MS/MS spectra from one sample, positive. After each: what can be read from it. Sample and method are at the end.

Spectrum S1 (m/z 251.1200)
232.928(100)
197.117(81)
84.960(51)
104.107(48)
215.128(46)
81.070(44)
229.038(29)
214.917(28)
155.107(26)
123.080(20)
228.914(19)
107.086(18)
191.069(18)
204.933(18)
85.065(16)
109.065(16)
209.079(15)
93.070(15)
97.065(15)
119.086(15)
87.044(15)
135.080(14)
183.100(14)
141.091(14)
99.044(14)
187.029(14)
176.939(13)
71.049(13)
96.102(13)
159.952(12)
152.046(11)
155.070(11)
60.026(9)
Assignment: Fragments with one fitting formula: 119.086 C9H11+, 107.086 C8H11+, 93.070 C7H9+, 81.070 C6H9+. tR 67 s.

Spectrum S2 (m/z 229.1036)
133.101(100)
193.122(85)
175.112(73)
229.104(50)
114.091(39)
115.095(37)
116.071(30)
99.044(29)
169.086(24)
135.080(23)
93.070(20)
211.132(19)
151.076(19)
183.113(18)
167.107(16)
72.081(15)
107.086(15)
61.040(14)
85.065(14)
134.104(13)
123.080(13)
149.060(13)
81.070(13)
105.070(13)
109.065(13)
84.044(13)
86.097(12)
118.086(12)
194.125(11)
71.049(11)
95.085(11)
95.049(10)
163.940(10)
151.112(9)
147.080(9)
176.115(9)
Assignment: Fragments with one fitting formula: 105.070 C8H9+, 93.070 C7H9+. tR 67 s.

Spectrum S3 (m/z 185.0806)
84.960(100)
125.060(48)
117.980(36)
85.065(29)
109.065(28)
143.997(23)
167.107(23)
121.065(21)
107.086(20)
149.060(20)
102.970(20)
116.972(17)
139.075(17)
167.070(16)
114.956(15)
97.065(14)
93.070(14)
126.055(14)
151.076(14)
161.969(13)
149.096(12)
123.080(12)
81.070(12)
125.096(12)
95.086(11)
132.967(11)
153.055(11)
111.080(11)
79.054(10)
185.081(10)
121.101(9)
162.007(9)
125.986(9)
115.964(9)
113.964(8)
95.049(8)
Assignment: C9H13O4+; most likely C9H12O4 as [M+H]+. No structure assigned. (p = 0.80). tR 68 s.
Fragment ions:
  79.054 C6H7+
  81.070 C6H9+
  85.065 C5H9O+
  93.070 C7H9+ (C2H4O4 lost)
  95.049 C6H7O+ (C3H6O3 lost)
  95.086 C7H11+ (C2H2O4 lost)
  97.065 C6H9O+ (C3H4O3 lost)
  107.086 C8H11+ (CH2O4 lost)
  109.065 C7H9O+ (C2H4O3 lost)
  111.080 C7H11O+ (C2H2O3 lost)
  121.065 C8H9O+ (CH2O2 + H2O lost)
  123.080 C8H11O+ (CH2O3 lost)
  125.060 C7H9O2+ (C2H4O2 lost)
  139.075 C8H11O2+ (CH2O2 lost)
  149.060 C9H9O2+ (2 H2O lost)
  153.055 C8H9O3+ (CH4O lost)
  167.070 C9H11O3+ (H2O lost)
  185.081 precursor

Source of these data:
Sample origin: Homo sapiens
Instrument: Q Exactive
Sample: extract: ethanol-water (9:1); method: C18 reverse phase, positive ESI, Q Exactive; material: oral cavity swab; time: day 7
Tags: SEED, untargeted metabolomics, fecal
MassIVE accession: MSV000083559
